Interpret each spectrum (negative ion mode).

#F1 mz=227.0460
**above 70% of base peak** 183.056 [C11H7N2O- (CO2 lost)]
**30-70%** 183.112
**10-30%** 227.046 [C12H7N2O3- precursor]
**below 10%** 82.029, 112.040, 116.071, 127.086, 128.050, 140.049, 146.905
Which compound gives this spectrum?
Likely formula C12H8N2O3 ([M-H]-, ion C12H7N2O3-). Estimated probability 0.86. The spectrum may be mixed. Eluted at 5.3 min. Collision energy 40.
Structure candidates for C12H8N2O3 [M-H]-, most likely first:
- 1-hydroxy-9H-pyrido[3,4-b]indole-3-carboxylic acid, O=C(O)c1cc2c([nH]c3ccccc32)c(O)n1 (0.34)
- 4-oxo-3,5-dihydropyrrolo[2,3-c]quinoline-1-carboxylic acid, O=C(O)c1c[nH]c2c(=O)[nH]c3ccccc3c12 (0.05)
- none of these (0.61)

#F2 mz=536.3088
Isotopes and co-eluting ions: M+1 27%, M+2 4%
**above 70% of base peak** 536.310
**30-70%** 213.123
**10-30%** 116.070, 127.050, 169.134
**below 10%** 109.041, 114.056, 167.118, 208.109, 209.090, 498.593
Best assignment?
By mass alone: 169.134 C9H17N2O-, 167.118 C9H15N2O-, 116.070 C5H10NO2-, 114.056 C5H8NO2-. Tentative formulas, best first: C26H42N5O7- 0.09. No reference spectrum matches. Eluted at 5.2 min. Collision energy 40.

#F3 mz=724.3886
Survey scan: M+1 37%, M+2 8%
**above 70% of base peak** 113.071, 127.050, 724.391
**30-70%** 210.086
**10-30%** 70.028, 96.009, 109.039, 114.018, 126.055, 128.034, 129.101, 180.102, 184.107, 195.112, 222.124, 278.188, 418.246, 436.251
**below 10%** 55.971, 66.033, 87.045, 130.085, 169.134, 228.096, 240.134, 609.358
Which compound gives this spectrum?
By mass alone: 169.134 C9H17N2O-, 128.034 C5H6NO3-, 114.018 C4H4NO3-, 113.071 C5H9N2O-, 96.009 C4H2NO2-, 87.045 C4H7O2-, 70.028 C3H4NO-. No formula scored well. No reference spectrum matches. Eluted at 5.3 min. Collision energy 40.

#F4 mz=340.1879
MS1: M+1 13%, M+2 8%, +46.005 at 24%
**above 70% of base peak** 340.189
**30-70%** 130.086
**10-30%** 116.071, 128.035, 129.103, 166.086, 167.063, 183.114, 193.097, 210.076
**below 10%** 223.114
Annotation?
Tentative formulas, best first: C16H26N3O5- 0.68. The first would be C16H27N3O5 as [M-H]-. Under C16H26N3O5-: fragments: 210.076 C10H12NO4-, 193.097 C10H13N2O2-, 166.086 C9H12NO2-, 130.086 C6H12NO2-, 129.103 C6H13N2O-, 128.035 C5H6NO3-, 116.071 C5H10NO2-. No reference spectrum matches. Eluted at 5.3 min. Collision energy 40.

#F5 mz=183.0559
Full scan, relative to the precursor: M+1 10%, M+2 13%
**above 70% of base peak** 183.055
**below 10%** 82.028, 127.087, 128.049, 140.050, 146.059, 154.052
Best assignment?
Likely formula C11H8N2O ([M-H]-, ion C11H7N2O-). Eluted at 5.3 min. Collision energy 40.

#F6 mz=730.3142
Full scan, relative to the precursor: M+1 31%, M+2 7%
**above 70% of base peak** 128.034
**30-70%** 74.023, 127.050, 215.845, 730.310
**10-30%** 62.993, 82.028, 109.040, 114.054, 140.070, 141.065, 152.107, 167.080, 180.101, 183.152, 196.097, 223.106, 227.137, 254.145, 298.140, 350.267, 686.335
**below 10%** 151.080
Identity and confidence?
By mass alone: 128.034 C5H6NO3-, 74.023 C2H4NO2-. No formula scored well. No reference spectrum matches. Eluted at 5.3 min. Collision energy 40.

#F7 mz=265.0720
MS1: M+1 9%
**above 70% of base peak** 221.081 [C12H13O4- (CO2 lost)], 265.071 [C13H13O6- precursor]
**10-30%** 177.090 [C11H13O2- (C2O4 lost)], 247.058 [C13H11O5- (H2O lost)]
**below 10%** 60.942, 66.023, 79.956, 80.964, 89.023 [C3H5O3- (C10H8O3 lost)], 96.959, 134.035, 175.039 [C10H7O3- (C3H6O3 lost)], 184.991, 193.048 [C10H9O4- (C3H4O2 lost)]
Identity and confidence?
Tentatively Dihydrocitrinone, Cc1c(O)c(C(=O)O)c(O)c2c1C(C)C(C)OC2=O (C13H14O6, [M-H]-). Estimated probability 0.52. Eluted at 5.3 min. Collision energy 40.
Structure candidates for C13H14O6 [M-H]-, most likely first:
- Dihydrocitrinone, Cc1c(O)c(C(=O)O)c(O)c2c1C(C)C(C)OC2=O (0.52)
- O=C1OC(=O)C2CCC3C(=O)OC(=O)C3CCCC12 (0.05)
- none of these (0.43)

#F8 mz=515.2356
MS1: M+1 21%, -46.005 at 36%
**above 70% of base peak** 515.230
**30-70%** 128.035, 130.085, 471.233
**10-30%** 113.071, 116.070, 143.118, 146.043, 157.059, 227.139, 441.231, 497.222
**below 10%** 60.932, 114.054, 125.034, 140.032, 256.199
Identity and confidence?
Losses from the precursor: H2O to 497.222, C2H2O3 to 441.231. By mass alone: 128.035 C5H6NO3-, 116.070 C5H10NO2-, 113.071 C5H9N2O-. Tentative formulas, best first: C22H35N4O10- 0.27; C23H31N8O6- 0.11. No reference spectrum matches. Eluted at 5.3 min. Collision energy 40.

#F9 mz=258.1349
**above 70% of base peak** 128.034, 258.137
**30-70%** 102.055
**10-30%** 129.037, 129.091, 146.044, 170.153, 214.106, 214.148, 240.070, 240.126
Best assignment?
Losses from the precursor: C5H7NO3 to 129.091. Tentative formulas, best first: C12H20NO5- 0.92. The first would be C12H21NO5 as [M-H]-. Under C12H20NO5-: fragments: 214.106 C10H16NO4-, 170.153 C10H20NO-, 146.044 C5H8NO4-, 129.091 C7H13O2-, 128.034 C5H6NO3-, 102.055 C4H8NO2-. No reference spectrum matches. The spectrum may be mixed. Eluted at 5.3 min. Collision energy 40.

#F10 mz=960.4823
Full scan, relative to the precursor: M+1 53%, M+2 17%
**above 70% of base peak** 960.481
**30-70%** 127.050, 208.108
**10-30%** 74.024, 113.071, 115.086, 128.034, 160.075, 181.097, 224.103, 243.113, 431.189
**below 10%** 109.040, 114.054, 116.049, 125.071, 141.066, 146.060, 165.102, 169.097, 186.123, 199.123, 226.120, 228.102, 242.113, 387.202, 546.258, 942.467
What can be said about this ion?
Losses from the precursor: H2O to 942.467. By mass alone: 128.034 C5H6NO3-, 116.049 C8H6N-, 115.086 C5H11N2O-, 113.071 C5H9N2O-, 74.024 C2H4NO2-. No formula scored well. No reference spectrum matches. Eluted at 5.3 min. Collision energy 40.

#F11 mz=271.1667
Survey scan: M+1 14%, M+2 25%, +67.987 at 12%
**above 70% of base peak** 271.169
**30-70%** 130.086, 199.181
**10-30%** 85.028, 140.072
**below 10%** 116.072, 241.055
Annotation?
Tentative formulas, best first: C13H23N2O4- 0.70. The first would be C13H24N2O4 as [M-H]-. Under C13H23N2O4-: fragment formulas: 199.181 C11H23N2O-, 130.086 C6H12NO2-, 116.072 C5H10NO2-, 85.028 C4H5O2-. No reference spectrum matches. Eluted at 5.2 min. Collision energy 40.

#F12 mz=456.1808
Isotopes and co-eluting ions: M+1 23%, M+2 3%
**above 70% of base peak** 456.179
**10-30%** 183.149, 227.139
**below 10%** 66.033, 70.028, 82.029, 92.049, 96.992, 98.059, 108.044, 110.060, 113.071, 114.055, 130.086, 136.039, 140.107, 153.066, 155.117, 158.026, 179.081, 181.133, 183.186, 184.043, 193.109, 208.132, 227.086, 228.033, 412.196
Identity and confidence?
By mass alone: 113.071 C5H9N2O-, 82.029 C4H4NO-, 70.028 C3H4NO-. Tentative formulas, best first: C20H30N3O7S- 0.38. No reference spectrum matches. Eluted at 5.3 min. Collision energy 40.

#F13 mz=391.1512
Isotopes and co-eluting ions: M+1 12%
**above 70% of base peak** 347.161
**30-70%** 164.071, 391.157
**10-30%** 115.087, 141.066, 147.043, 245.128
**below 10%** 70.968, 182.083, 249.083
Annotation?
Losses from the precursor: CO2 to 347.161. By mass alone: 115.087 C5H11N2O-. Tentative formulas, best first: C20H19N6O3- 0.10. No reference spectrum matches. Eluted at 5.3 min. Collision energy 40.

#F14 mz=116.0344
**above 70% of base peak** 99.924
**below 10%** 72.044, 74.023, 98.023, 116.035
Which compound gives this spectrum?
Likely formula C4H7NO3 ([M-H]-, ion C4H6NO3-). The spectrum may be mixed. Eluted at 5.3 min. Collision energy 40.

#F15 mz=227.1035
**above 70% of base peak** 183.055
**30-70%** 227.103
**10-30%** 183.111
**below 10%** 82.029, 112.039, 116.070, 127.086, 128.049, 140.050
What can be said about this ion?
Ion formula C10H15N2O4-; adduct and structure open. A better scan would help confirm this. The spectrum may be mixed. Eluted at 5.3 min. Collision energy 40.

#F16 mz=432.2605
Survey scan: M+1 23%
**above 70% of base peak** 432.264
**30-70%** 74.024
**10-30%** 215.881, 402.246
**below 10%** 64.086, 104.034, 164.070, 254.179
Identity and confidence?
Losses from the precursor: CH2O to 402.246. By mass alone: 104.034 C3H6NO3-, 74.024 C2H4NO2-. No formula scored well. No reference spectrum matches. Eluted at 5.3 min. Collision energy 40.

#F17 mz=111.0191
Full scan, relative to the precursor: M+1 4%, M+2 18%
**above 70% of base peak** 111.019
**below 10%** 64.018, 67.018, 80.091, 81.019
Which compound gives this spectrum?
Ion formula probably C4H3N2O2-. Eluted at 5.2 min. Collision energy 40.

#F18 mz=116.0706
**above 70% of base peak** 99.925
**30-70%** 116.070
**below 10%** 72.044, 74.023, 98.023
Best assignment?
Likely formula C5H11NO2 ([M-H]-, ion C5H10NO2-). The spectrum may be mixed. Eluted at 5.3 min. Collision energy 40.

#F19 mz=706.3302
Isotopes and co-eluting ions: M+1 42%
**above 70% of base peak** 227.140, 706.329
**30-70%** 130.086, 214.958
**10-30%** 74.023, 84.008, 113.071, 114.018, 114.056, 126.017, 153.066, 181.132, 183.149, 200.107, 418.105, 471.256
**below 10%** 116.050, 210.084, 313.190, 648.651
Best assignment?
By mass alone: 116.050 C8H6N-, 114.056 C5H8NO2-, 114.018 C4H4NO3-, 113.071 C5H9N2O-, 84.008 C3H2NO2-, 74.023 C2H4NO2-. No formula scored well. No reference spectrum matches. Eluted at 5.3 min. Collision energy 40.
